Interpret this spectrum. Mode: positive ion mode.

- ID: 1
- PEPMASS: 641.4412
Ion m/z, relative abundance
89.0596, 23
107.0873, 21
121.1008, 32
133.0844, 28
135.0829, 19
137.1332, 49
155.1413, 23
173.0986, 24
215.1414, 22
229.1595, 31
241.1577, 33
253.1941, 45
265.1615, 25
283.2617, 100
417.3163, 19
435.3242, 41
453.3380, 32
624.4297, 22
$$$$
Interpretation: Tentative composition C39H61O7+. RT 401 s.
Assigned peaks: m/z 453.3380 C30H45O3+ (C9H16O4 lost); m/z 435.3242 C30H43O2+; m/z 417.3163 C30H41O+; m/z 283.2617 C18H35O2+; m/z 253.1941 C19H25+; m/z 241.1577 C17H21O+; m/z 229.1595 C16H21O+; m/z 137.1332 C10H17+; m/z 121.1008 C9H13+

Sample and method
Sample origin: Homo sapiens
Mass spectrometer: maXis
Side: Left
Treatment: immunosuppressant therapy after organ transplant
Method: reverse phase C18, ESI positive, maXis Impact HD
Material: hand skin swab
Clinical group: transplant recipients, chronic illness
Extract: methanol 100%
Time: lab visit
Project: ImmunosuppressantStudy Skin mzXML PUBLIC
